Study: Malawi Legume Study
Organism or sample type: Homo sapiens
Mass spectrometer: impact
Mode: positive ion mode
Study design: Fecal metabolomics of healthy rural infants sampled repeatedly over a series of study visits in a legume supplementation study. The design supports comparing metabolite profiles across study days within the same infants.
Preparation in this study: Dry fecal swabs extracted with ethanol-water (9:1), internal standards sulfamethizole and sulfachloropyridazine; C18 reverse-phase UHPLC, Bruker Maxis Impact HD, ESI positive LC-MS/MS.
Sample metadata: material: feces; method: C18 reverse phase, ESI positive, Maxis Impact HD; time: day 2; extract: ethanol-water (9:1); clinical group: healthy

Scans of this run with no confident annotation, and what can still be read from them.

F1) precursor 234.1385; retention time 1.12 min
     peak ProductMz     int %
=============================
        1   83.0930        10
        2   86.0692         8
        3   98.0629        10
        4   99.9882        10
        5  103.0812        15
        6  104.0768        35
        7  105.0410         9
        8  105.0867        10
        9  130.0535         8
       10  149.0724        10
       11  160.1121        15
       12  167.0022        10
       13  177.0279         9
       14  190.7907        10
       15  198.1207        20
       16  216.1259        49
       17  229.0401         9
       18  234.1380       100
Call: Unknown.

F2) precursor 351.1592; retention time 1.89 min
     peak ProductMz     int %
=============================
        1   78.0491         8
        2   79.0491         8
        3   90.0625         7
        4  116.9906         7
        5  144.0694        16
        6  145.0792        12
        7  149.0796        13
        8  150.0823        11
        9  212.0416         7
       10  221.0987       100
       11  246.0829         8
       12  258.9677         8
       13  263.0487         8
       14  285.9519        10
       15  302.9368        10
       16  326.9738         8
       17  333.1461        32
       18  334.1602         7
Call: Formula candidates: C14H27N2O6S+, score 0.15.

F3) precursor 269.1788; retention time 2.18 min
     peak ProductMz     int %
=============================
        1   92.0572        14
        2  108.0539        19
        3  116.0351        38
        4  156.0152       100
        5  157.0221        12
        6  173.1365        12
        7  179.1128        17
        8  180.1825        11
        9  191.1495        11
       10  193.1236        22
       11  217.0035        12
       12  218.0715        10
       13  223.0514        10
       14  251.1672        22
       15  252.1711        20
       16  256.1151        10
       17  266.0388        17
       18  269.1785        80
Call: Mass differences fit H2O to 251.1672.

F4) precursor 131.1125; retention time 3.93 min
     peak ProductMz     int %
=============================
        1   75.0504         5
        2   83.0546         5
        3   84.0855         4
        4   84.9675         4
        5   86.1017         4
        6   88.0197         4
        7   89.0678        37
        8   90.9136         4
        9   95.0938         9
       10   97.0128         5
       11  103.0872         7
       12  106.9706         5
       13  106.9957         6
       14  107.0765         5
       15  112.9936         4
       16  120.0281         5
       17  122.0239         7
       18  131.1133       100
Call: Mass differences fit C4H8 to 75.0504.

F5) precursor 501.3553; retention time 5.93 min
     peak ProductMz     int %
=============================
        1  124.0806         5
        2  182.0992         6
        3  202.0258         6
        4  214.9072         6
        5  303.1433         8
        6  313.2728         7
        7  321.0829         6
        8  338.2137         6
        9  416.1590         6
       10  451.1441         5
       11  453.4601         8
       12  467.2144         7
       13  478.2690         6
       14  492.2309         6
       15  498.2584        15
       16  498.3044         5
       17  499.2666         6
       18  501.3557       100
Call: Unknown.

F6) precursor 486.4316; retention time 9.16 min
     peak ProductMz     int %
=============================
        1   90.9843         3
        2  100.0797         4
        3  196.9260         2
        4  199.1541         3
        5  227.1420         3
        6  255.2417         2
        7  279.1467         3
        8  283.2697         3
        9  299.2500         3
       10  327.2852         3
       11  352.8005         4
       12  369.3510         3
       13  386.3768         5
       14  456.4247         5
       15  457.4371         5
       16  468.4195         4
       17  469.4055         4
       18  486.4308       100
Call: Tentative composition C32H56NO2+.
